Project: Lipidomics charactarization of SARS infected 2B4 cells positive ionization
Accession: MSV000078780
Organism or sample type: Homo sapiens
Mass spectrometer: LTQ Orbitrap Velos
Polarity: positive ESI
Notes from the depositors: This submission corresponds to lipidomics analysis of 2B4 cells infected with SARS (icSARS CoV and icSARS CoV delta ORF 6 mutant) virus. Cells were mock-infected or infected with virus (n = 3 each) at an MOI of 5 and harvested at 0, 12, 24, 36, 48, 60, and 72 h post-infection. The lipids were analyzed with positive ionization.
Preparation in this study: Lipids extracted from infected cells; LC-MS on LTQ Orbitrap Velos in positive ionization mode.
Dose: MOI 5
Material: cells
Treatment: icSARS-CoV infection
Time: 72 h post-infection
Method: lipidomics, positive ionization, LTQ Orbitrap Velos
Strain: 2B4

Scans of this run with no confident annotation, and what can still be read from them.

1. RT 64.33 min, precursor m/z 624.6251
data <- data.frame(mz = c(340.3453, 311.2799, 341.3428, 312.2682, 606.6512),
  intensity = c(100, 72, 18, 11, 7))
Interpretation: Ion formula probably C40H82NO3+.

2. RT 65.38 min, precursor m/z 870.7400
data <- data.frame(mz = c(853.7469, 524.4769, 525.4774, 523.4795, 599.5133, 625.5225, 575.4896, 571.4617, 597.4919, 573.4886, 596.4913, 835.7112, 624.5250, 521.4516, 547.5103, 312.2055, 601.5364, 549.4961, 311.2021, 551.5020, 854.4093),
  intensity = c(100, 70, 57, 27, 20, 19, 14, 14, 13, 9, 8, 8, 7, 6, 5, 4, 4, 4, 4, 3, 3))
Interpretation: Ion formula probably C55H98NO6+. The selected precursor is its M+2 isotope peak.

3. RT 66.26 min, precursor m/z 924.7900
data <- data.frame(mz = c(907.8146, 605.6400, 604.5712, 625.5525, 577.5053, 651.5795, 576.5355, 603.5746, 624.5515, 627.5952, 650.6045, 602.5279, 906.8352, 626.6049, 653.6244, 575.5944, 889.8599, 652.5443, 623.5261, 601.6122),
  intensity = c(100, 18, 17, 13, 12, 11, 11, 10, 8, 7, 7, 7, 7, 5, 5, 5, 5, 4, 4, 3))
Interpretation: Ion formula probably C59H104NO6+. The selected precursor is its M+2 isotope peak.

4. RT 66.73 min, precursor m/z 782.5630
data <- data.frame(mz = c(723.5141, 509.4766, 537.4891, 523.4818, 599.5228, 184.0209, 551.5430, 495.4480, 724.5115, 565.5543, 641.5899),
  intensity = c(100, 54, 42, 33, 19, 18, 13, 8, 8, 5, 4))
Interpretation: Tentatively the lipid PC 34:1 (C42H82NO8P, [M+Na]+).
Fragment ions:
- m/z 184.0209 C5H7NNaO5+
- m/z 523.4818 C35H64NaO+
- m/z 565.5543 C37H73O3+

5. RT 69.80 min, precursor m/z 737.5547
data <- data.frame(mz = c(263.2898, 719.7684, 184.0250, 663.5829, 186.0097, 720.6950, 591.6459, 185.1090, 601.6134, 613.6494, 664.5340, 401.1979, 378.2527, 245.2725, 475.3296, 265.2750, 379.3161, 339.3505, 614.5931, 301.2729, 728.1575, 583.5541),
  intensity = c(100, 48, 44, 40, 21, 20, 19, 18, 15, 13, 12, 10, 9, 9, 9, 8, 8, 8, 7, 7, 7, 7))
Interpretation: Ion formula probably C42H78N2O6P+. A better scan would help confirm this.

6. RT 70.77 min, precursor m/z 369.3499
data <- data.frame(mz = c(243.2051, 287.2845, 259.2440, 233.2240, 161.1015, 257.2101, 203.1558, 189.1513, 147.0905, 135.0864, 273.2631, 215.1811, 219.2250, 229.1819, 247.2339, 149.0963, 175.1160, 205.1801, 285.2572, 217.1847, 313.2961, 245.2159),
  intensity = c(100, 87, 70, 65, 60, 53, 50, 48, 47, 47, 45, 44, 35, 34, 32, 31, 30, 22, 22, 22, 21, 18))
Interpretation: The ion is C27H45+. A better scan would help confirm this. Much of the strong signal is not assigned to this ion.

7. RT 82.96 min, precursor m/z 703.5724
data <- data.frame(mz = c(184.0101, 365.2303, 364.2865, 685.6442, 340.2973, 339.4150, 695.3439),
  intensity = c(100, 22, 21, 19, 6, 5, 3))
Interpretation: Candidate ion formulas, none certain: C39H80N2O6P+ 0.12. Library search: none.

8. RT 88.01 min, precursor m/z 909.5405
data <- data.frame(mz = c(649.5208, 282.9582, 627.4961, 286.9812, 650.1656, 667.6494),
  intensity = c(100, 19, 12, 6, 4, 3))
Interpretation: Tentatively the lipid PI 38:4 (C47H83O13P, [M+Na]+). A better scan would help confirm this.
Fragment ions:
- m/z 627.4961 C40H67O5+
- m/z 649.5208 C36H73O9+
